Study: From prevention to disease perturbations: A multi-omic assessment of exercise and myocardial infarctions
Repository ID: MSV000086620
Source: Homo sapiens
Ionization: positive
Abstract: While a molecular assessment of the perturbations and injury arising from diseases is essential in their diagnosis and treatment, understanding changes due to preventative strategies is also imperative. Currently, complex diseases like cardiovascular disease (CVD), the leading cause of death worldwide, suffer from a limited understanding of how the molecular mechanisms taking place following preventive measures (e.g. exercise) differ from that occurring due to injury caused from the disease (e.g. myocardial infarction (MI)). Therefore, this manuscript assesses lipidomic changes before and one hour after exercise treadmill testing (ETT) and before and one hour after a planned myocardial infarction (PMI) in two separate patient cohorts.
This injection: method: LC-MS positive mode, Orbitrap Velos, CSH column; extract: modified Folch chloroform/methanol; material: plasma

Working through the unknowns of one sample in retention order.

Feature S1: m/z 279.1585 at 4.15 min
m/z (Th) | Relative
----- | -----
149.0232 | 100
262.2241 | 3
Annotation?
Ion C16H23O4+, likely [M+H]+ of C16H22O4; structure open. Class: Benzene and substituted derivatives.
Peak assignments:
149.0232: C8H5O3+
Structure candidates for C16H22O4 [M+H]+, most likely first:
Dibutyl phthalate, CCCCOC(=O)c1ccccc1C(=O)OCCCC (30%)
Diisobutyl phthalate, CC(C)COC(=O)c1ccccc1C(=O)OCC(C)C (7%)
MEHP, CCCCC(CC)COC(=O)c1ccccc1C(=O)O (5%)
other (58%)

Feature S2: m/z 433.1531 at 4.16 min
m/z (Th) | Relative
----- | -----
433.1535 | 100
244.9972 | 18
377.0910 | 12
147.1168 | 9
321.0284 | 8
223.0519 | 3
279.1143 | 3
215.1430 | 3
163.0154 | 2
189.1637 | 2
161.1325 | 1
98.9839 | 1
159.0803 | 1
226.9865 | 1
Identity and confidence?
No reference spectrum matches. Candidate ion formulas, none certain: C19H31O7P2+ (score 0.32, explains 97%). Losses from the precursor: C4H8 to 377.0910. Fragments with one fitting formula: 161.1325 C12H17+, 147.1168 C11H15+.

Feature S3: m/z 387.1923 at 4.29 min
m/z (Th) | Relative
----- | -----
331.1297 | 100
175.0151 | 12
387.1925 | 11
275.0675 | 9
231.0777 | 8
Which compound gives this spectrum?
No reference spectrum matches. Candidate ion formulas, none certain: C19H32O6P+ (score 0.46, explains 100%). Losses from the precursor: C4H8 to 331.1297.

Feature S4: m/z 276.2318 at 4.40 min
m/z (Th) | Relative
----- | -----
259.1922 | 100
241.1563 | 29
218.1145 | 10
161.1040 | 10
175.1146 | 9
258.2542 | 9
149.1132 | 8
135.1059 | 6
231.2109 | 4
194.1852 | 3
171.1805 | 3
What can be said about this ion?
The ion is C18H30NO+. A better scan would help confirm this.

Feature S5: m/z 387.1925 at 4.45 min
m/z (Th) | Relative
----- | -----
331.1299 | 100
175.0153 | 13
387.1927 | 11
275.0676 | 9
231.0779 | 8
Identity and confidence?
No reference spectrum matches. Candidate ion formulas, none certain: C19H32O6P+ (score 0.21, explains 100%). Losses from the precursor: C4H8 to 331.1299.

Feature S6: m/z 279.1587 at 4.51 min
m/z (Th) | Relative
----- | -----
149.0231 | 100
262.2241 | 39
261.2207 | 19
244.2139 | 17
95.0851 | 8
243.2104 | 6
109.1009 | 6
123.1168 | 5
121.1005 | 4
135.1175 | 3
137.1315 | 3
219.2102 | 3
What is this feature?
Ion C16H23O4+, likely [M+H]+ of C16H22O4; structure open. Class: Benzene and substituted derivatives. A better scan would help confirm this.
Peak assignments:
149.0231: C8H5O3+
123.1168: C9H15+
109.1009: C8H13+
95.0851: C7H11+
Structure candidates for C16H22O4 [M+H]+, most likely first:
Dibutyl phthalate, CCCCOC(=O)c1ccccc1C(=O)OCCCC (11%)
Diisobutyl phthalate, CC(C)COC(=O)c1ccccc1C(=O)OCC(C)C (9%)
MEHP, CCCCC(CC)COC(=O)c1ccccc1C(=O)O (3%)
other (77%)

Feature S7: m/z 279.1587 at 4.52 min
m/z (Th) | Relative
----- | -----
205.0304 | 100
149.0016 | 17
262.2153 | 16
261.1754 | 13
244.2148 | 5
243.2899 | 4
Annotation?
The ion is C16H23O4+. A better scan would help confirm this. Some main peaks are unassigned, so the spectrum may be mixed.

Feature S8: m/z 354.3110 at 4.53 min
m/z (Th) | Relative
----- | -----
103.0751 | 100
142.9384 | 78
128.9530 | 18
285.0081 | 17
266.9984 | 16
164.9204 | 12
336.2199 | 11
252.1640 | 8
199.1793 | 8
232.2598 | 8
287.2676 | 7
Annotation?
Reads as siloxane background ion. A better scan would help confirm this.

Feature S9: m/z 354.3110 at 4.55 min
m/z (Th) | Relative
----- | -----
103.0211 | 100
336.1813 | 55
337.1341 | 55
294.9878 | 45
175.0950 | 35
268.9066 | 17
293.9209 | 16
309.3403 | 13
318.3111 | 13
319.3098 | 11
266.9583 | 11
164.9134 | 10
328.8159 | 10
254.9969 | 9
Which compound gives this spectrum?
Reads as siloxane background ion. A better scan would help confirm this.

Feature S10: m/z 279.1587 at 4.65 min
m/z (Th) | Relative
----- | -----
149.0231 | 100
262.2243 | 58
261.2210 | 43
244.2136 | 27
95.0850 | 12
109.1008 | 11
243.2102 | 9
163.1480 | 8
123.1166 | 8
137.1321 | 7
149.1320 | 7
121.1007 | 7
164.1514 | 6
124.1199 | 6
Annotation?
Ion C16H23O4+, likely [M+H]+ of C16H22O4; structure open.

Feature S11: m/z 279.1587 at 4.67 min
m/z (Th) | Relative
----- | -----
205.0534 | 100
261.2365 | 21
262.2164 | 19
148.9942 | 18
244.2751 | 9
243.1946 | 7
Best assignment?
The ion is C16H23O4+. A better scan would help confirm this. Some main peaks are unassigned, so the spectrum may be mixed.

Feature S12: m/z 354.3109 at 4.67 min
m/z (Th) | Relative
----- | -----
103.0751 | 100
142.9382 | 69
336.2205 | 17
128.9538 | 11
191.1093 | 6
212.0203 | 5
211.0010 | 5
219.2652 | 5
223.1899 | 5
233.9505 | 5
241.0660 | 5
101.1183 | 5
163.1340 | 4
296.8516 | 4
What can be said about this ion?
Reads as siloxane background ion. A better scan would help confirm this.

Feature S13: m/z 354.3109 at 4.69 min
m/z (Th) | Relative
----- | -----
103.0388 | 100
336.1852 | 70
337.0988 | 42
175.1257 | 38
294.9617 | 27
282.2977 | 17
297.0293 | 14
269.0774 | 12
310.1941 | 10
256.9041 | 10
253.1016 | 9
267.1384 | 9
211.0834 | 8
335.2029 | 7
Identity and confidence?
Reads as siloxane background ion. A better scan would help confirm this.

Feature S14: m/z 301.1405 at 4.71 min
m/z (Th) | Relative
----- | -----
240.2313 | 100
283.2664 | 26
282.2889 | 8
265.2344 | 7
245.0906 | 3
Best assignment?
The ion is C16H22NaO4+. This ion alone may not settle the call.

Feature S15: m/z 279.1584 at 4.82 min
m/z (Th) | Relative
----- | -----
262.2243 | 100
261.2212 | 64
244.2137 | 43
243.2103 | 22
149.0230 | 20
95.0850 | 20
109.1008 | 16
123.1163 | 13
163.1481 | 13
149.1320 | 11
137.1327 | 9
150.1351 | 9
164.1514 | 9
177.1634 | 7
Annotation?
Ion C16H23O4+, likely [M+H]+ of C16H22O4; structure open.

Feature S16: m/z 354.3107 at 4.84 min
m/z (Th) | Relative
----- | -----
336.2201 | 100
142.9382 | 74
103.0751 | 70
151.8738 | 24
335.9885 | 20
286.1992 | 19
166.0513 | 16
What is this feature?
Best ion formula, uncertain: C20H40N3O2+. A better scan would help confirm this.

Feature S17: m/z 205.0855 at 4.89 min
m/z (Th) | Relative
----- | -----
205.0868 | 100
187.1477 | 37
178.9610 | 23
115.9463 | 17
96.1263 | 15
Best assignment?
The ion is C12H13O3+. A better scan would help confirm this.

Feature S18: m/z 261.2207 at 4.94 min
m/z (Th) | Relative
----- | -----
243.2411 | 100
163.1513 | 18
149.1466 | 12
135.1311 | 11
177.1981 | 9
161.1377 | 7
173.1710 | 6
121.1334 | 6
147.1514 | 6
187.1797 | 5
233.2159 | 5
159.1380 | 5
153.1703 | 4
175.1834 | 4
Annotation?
Best ion formula, uncertain: C18H29O+. A better scan would help confirm this. Some main peaks are unassigned, so the spectrum may be mixed.

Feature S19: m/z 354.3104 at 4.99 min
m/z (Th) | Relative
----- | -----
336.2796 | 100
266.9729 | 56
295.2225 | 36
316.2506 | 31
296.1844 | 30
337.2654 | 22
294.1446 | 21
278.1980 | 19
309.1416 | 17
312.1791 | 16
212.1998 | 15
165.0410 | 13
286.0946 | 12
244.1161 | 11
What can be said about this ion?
Best ion formula, uncertain: C20H40N3O2+. A better scan would help confirm this. Some main peaks are unassigned, so the spectrum may be mixed.

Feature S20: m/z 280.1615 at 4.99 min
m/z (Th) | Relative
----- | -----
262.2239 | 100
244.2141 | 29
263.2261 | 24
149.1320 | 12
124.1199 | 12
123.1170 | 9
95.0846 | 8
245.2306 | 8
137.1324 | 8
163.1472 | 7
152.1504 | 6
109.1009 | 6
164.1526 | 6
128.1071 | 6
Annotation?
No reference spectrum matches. Formula: undetermined. Fragments with one fitting formula: 128.1071 C7H14NO+, 123.1170 C9H15+, 109.1009 C8H13+.

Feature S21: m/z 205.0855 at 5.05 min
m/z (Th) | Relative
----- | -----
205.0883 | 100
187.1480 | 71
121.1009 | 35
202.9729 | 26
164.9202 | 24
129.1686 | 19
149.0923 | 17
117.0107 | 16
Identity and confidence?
Best ion formula, uncertain: C12H13O3+. A better scan would help confirm this.

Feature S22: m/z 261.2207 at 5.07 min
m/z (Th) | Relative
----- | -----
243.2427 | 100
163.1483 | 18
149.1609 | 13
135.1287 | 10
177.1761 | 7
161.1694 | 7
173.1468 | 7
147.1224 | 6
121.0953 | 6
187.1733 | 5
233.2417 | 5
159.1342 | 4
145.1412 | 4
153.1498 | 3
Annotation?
The ion is C18H29O+. A better scan would help confirm this. Some main peaks are unassigned, so the spectrum may be mixed.

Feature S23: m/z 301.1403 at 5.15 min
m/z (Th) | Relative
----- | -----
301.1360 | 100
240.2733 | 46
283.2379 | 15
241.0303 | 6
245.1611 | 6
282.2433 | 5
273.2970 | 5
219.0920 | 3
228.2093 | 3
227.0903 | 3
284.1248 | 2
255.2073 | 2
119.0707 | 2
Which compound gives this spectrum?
The ion is C16H22NaO4+. This ion alone may not settle the call.

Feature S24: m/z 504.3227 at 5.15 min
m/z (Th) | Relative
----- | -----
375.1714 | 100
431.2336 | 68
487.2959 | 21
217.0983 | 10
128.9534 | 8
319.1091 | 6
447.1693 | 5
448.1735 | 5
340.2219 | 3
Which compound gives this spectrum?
Best ion formula, uncertain: C29H47NO4P+.
Peak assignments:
487.2959: C29H44O4P+
431.2336: C25H36O4P+
375.1714: C21H28O4P+
319.1091: C17H20O4P+
217.0983: C10H18O3P+
Structure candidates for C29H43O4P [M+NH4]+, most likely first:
CC(C)(C)c1cc2c(c(C(C)(C)C)c1)OP(=O)(O)Oc1c(cc(C(C)(C)C)cc1C(C)(C)C)C2 (47%)
other (53%)

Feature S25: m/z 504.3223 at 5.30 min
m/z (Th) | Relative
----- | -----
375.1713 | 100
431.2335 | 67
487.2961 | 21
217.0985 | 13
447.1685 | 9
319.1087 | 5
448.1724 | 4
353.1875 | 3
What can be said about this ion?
Best ion formula, uncertain: C29H47NO4P+.
Peak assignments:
487.2961: C29H44O4P+
431.2335: C25H36O4P+
375.1713: C21H28O4P+
319.1087: C17H20O4P+
217.0985: C10H18O3P+
Structure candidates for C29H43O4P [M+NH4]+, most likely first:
CC(C)(C)c1cc2c(c(C(C)(C)C)c1)OP(=O)(O)Oc1c(cc(C(C)(C)C)cc1C(C)(C)C)C2 (47%)
other (53%)

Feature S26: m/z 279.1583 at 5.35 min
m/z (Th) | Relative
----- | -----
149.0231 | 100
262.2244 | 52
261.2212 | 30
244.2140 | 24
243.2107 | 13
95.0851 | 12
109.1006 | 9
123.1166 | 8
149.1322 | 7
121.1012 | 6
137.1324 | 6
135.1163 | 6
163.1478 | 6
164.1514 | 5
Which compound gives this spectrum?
Ion C16H23O4+, likely [M+H]+ of C16H22O4; structure open.

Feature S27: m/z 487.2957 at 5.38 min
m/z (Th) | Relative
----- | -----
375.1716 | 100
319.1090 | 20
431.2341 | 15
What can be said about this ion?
[M+H]+ of C29H43O4P; best candidate, uncertain: CC(C)(C)c1cc2c(c(C(C)(C)C)c1)OP(=O)(O)Oc1c(cc(C(C)(C)C)cc1C(C)(C)C)C2. Class: Organic phosphoric acids and derivatives.
Peak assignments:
431.2341: C25H36O4P+
375.1716: C21H28O4P+
319.1090: C17H20O4P+
Structure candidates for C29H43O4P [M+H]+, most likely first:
CC(C)(C)c1cc2c(c(C(C)(C)C)c1)OP(=O)(O)Oc1c(cc(C(C)(C)C)cc1C(C)(C)C)C2 (54%)
CC(C)(C)c1ccc2c(C(C)(C)C)c1Cc1c(C(C)(C)C)ccc(c1C(C)(C)C)OP(=O)(O)O2 (4%)
COP1(=O)Oc2c(cc(C(C)(C)C)cc2C(C)(C)C)-c2cc(C(C)(C)C)cc(C(C)(C)C)c2O1 (4%)
CC(C)(C)c1cc2c(c(C(C)(C)C)c1)Cc1c(cc(C(C)(C)C)cc1C(C)(C)C)OP(=O)(O)O2 (4%)
other (34%)

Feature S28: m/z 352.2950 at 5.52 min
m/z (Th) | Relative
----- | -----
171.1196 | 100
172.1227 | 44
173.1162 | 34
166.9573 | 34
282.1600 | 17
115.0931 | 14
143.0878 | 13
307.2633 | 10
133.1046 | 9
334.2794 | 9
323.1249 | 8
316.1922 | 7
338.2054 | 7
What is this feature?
Best ion formula, uncertain: C20H38N3O2+. A better scan would help confirm this.

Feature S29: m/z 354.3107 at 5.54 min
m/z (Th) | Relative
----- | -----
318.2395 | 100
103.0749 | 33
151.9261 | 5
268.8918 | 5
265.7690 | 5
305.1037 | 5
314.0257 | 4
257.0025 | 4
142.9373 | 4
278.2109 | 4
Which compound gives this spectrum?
Reads as siloxane background ion. A better scan would help confirm this.
